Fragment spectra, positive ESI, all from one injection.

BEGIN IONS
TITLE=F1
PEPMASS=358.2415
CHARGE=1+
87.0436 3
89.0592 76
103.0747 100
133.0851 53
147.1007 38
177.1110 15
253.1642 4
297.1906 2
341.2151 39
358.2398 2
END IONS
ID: Likely COCCOCCOCCOCCOCCOCCOCCO (C15H32O8, [M+NH4]+). Class: Organooxygen compounds. (p = 0.76). It comes off at 224 s.
Annotated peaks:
- 89.0592 C4H9O2+
- 103.0747 C5H11O2+ (*CCOCCOC)
- 133.0851 C6H13O3+
- 147.1007 C7H15O3+ (*CCOCCOCCOC)
- 177.1110 C8H17O4+
- 341.2151 C15H33O8+ loss of NH3
- 358.2398 C15H36NO8+ precursor
Possible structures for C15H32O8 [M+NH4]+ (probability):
- 0.76 COCCOCCOCCOCCOCCOCCOCCO
- 0.24 something else

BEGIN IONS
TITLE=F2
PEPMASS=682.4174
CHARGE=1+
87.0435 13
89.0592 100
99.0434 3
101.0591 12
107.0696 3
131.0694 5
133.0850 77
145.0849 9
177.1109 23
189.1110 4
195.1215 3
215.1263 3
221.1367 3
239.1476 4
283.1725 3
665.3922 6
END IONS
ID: Likely formula C29H60O16 ([M+NH4]+, ion C29H64NO16+). (p = 0.79). It comes off at 260 s.
Annotated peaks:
- 87.0435 C4H7O2+
- 89.0592 C4H9O2+
- 101.0591 C5H9O2+
- 131.0694 C6H11O3+
- 133.0850 C6H13O3+
- 145.0849 C7H13O3+
- 177.1109 C8H17O4+
- 239.1476 C10H23O6+
- 665.3922 C29H61O16+ loss of NH3
Possible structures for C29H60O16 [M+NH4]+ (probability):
- 0.09 OCCOCCOCCOCCOCCOCCOCCOCC(O)COCCOCCOCCOCCOCCOCCO (in silico)
- 0.05 COC(O)COCCOCCOCCOCCOCCOCCOCCOCCOCCOCCOCCOCCOCCO
- 0.03 OCCOCCOCCOCCOCCOCCOCC(O)CC(O)COCCOCCOCCOCCOCCOCCO (in silico)
- 0.83 something else

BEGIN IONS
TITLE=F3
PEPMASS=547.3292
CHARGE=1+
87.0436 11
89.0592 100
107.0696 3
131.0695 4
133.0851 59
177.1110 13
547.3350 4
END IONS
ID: Likely dodecaethylene glycol, OCCOCCOCCOCCOCCOCCOCCOCCOCCOCCOCCOCCO (C24H50O13, [M+H]+). Class: Organooxygen compounds. (p = 0.84). It comes off at 254 s.
Annotated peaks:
- 87.0436 C4H7O2+
- 89.0592 C4H9O2+ (*CCOCCO)
- 133.0851 C6H13O3+ (*CCOCCOCCO)
- 177.1110 C8H17O4+ (*CCOCCOCCOCCO)
- 547.3350 C24H51O13+ precursor
Possible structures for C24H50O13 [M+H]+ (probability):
- 0.84 dodecaethylene glycol, OCCOCCOCCOCCOCCOCCOCCOCCOCCOCCOCCOCCO
- 0.16 something else

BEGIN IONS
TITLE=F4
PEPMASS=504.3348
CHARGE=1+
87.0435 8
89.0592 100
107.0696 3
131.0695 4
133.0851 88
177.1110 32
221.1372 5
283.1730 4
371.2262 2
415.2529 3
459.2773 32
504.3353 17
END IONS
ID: [M+NH4]+ of C22H46O11; best candidate, uncertain: CCOCCOCCOCCOCCOCCOCCOCCOCCOCCOCCO. Class: Organooxygen compounds. (p = 0.64). It comes off at 232 s.
Annotated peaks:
- 87.0435 C4H7O2+
- 89.0592 C4H9O2+
- 133.0851 C6H13O3+
- 177.1110 C8H17O4+
- 221.1372 C10H21O5+
- 459.2773 C20H43O11+ loss of C2H7N
- 504.3353 C22H50NO11+ precursor
Possible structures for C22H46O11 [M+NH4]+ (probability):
- 0.64 CCOCCOCCOCCOCCOCCOCCOCCOCCOCCOCCO
- 0.03 OCCOCCOCCOCCOCCCCOCCOCCOCCOCCOCCO
- 0.33 something else

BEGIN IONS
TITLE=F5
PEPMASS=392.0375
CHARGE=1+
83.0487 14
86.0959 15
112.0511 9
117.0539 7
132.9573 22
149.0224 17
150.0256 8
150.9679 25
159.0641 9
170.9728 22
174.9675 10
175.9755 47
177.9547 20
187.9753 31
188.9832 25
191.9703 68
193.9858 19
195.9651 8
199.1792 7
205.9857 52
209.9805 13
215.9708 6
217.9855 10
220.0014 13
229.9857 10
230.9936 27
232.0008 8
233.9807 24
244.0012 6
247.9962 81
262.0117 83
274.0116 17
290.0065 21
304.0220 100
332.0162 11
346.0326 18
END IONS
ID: Likely iron adduct ion: FeC13H20O10+. (p = 0.78). It comes off at 261 s.

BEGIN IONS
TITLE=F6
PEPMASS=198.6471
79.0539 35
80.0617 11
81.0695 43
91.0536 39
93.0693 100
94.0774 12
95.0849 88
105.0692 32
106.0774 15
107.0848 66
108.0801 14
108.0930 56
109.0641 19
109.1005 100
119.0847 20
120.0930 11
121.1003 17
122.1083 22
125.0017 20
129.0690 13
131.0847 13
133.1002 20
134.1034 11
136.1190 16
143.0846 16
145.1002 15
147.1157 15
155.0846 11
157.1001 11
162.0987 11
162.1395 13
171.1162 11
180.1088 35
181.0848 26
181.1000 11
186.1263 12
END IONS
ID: No formula scored well. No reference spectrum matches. It comes off at 262 s.

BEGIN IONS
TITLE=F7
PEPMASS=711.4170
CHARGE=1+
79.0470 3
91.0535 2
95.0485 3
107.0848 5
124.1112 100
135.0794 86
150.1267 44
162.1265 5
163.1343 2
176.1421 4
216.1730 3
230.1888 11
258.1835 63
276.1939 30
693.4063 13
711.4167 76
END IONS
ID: Precursor loses H2O to 693.4063. Formula candidates: C40H59N2O9+ 0.55. Top candidate: [M+H]+ of C40H58N2O9. Under C40H59N2O9+: assigned ions: 693.4063 C40H57N2O8+, 276.1939 C17H26NO2+, 258.1835 C17H24NO+, 230.1888 C16H24N+, 162.1265 C11H16N+, 150.1267 C10H16N+, 135.0794 C9H11O+, 124.1112 C8H14N+, 107.0848 C8H11+. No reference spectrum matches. It comes off at 264 s.

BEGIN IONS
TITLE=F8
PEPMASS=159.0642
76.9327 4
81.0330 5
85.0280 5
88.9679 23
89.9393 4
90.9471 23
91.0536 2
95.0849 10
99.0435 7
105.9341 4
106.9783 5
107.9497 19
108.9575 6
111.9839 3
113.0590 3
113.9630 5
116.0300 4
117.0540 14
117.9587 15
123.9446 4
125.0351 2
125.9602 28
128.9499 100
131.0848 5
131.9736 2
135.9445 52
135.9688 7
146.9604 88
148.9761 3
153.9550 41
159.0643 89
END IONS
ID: Reads as inorganic or metal-containing ion. (p = 0.80). It comes off at 254 s.

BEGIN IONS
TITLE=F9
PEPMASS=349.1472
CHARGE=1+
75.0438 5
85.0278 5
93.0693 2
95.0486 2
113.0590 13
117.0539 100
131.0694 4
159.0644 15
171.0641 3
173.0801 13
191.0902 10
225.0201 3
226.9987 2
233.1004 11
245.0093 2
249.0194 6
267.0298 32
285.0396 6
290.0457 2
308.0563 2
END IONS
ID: Ion formula probably C15H25O9+. (p = 0.85). It comes off at 244 s.
Annotated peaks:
- 75.0438 C3H7O2+
- 85.0278 C4H5O2+
- 113.0590 C6H9O2+
- 117.0539 C5H9O3+
- 159.0644 C7H11O4+
- 173.0801 C8H13O4+
- 191.0902 C8H15O5+
- 233.1004 C10H17O6+
Possible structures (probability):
- 0.17 CC(=O)OCC(O)COCC(COCC(O)COC(C)=O)OC(C)=O as [M+H-H2O]+
- 0.05 O=C(O)CCCC1OC(CCCC(=O)O)OC(CCCC(=O)O)O1 as [M+H]+
- 0.78 something else

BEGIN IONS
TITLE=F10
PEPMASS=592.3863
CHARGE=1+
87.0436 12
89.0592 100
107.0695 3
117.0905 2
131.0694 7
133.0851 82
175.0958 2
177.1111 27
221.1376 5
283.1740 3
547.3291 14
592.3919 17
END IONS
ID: Likely formula C26H54O13 ([M+NH4]+, ion C26H58NO13+). Class: Organooxygen compounds. (p = 0.77). It comes off at 256 s.
Annotated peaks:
- 87.0436 C4H7O2+
- 89.0592 C4H9O2+
- 131.0694 C6H11O3+
- 133.0851 C6H13O3+
- 177.1111 C8H17O4+
- 221.1376 C10H21O5+
- 547.3291 C24H51O13+ loss of C2H7N
- 592.3919 C26H58NO13+ precursor
Possible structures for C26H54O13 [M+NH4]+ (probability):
- 0.43 CCOCCOCCOCCOCCOCCOCCOCCOCCOCCOCCOCCOCCO
- 0.05 OCCOCCOCCOCCOCCOCCCCOCCOCCOCCOCCOCCOCCO
- 0.52 something else

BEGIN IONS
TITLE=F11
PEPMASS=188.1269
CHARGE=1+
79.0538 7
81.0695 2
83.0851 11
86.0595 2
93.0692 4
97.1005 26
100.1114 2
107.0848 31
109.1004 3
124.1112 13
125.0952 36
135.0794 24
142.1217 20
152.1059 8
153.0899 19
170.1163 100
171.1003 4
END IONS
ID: [M+H]+ of C9H17NO3; best candidate, uncertain: 9-amino-9-oxononanoic acid, NC(=O)CCCCCCCC(=O)O. Class: Fatty Acyls. (p = 0.53). It comes off at 228 s.
Annotated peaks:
- 79.0538 C6H7+
- 83.0851 C6H11+
- 93.0692 C7H9+ loss of C2H9NO3
- 97.1005 C7H13+ loss of C2H5NO3
- 107.0848 C8H11+ loss of CH7NO3
- 124.1112 C8H14N+ loss of CH2O2 + H2O
- 125.0952 C8H13O+ loss of CH5NO2
- 135.0794 C9H11O+ loss of 2 H2O + NH3
- 142.1217 C8H16NO+ loss of CH2O2
- 152.1059 C9H14NO+ loss of 2 H2O
- 153.0899 C9H13O2+ loss of H2O + NH3
- 170.1163 C9H16NO2+ loss of H2O
- 171.1003 C9H15O3+ loss of NH3
Possible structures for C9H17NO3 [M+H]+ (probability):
- 0.53 9-amino-9-oxononanoic acid, NC(=O)CCCCCCCC(=O)O
- 0.07 8-amino-7-oxononanoic acid, CC(N)C(=O)CCCCCC(=O)O
- 0.05 8-amino-2-methyl-8-oxooctanoic acid, CC(CCCCCC(N)=O)C(=O)O
- 0.35 something else

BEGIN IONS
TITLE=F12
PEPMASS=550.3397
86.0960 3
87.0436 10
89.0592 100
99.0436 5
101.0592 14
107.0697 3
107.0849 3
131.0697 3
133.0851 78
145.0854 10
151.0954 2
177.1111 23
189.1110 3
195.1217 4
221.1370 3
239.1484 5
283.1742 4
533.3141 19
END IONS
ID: Tentatively OCCOCCOCCOCC(COCCOCCO)(COCCOCCO)COCCOCCO or a related isomer (C23H48O13, [M+NH4]+). (p = 0.51). It comes off at 232 s.
Annotated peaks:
- 87.0436 C4H7O2+
- 89.0592 C4H9O2+
- 99.0436 C5H7O2+
- 101.0592 C5H9O2+
- 133.0851 C6H13O3+
- 145.0854 C7H13O3+
- 177.1111 C8H17O4+
- 533.3141 C23H49O13+ loss of NH3

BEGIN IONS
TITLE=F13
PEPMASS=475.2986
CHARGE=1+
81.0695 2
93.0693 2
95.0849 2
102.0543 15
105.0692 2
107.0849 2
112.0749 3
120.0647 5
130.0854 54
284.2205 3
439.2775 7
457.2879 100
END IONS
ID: Ion formula probably C23H43N2O8+. (p = 0.64). It comes off at 248 s.
Annotated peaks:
- 102.0543 C4H8NO2+
- 120.0647 C4H10NO3+
- 130.0854 C6H12NO2+
- 439.2775 C23H39N2O6+ loss of 2 H2O
- 457.2879 C23H41N2O7+ loss of H2O

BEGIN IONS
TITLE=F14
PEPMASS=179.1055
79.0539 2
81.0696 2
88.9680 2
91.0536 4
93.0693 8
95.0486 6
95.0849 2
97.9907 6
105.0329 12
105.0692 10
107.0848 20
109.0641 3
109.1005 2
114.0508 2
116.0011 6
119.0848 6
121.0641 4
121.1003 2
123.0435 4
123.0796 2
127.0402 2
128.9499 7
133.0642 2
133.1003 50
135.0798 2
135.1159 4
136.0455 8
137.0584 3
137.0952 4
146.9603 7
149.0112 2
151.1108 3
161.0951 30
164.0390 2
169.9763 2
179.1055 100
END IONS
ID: Likely formula C11H14O2 ([M+H]+, ion C11H15O2+). (p = 0.75). It comes off at 256 s.
Annotated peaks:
- 79.0539 C6H7+
- 91.0536 C7H7+ loss of C4H8O2
- 93.0693 C7H9+ loss of C4H6O2
- 95.0486 C6H7O+ loss of C5H8O
- 105.0329 C7H5O+ loss of C4H10O
- 105.0692 C8H9+ loss of C3H6O2
- 107.0848 C8H11+ loss of C3H4O2
- 109.0641 C7H9O+ loss of C4H6O
- 109.1005 C8H13+ loss of C3H2O2
- 119.0848 C9H11+ loss of C2H4O2
- 121.0641 C8H9O+ loss of C3H6O
- 121.1003 C9H13+ loss of C2H2O2
- 123.0435 C7H7O2+ loss of C4H8
- 123.0796 C8H11O+ loss of C3H4O
- 133.0642 C9H9O+ loss of C2H6O
- 133.1003 C10H13+ loss of CH2O2
- 135.1159 C10H15+ loss of CO2
- 137.0584 C8H9O2+ loss of C3H6
- 137.0952 C9H13O+ loss of C2H2O
- 151.1108 C10H15O+ loss of CO
- 161.0951 C11H13O+ loss of H2O
- 179.1055 C11H15O2+ precursor
Possible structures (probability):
- 0.19 Loliolide, CC1(C)CC(O)CC2(C)OC(=O)C=C12 as [M+H-H2O]+
- 0.04 4a,7-dimethyl-6,8a-dihydro-5H-chromen-2-one, CC1=CC2OC(=O)C=CC2(C)CC1 as [M+H]+
- 0.77 something else

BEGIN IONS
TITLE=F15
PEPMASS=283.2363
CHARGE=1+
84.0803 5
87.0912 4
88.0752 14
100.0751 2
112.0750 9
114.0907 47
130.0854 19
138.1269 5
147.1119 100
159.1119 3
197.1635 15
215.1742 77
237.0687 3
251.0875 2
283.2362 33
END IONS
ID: Precursor loses C5H8 to 215.1742. Formula candidates: C16H31N2O2+ 0.59. Under C16H31N2O2+: fragments: 215.1742 C11H23N2O2+, 197.1635 C11H21N2O+, 147.1119 C6H15N2O2+, 138.1269 C9H16N+, 130.0854 C6H12NO2+, 114.0907 C6H12NO+, 112.0750 C6H10NO+, 88.0752 C4H10NO+, 84.0803 C5H10N+. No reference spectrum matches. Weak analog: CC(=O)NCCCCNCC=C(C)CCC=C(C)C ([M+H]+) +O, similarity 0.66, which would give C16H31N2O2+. It comes off at 238 s.

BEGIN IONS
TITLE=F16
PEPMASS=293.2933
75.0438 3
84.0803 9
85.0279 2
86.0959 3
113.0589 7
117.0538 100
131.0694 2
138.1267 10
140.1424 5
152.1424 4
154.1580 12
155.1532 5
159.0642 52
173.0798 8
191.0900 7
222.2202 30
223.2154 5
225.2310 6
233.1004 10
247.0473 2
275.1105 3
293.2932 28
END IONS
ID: By mass alone: 154.1580 C10H20N+, 138.1267 C9H16N+, 84.0803 C5H10N+. No formula scored well. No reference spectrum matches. It comes off at 257 s.

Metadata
Source given for the study: environmental samples
Mass spectrometer: Q Exactive
Run details: material: sea spray aerosol; bloom: 1; setting: BEAST 2018 mesocosm experiment
Dataset: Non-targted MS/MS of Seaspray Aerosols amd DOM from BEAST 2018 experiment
Tags: DOM, Seaspray, Aerosol
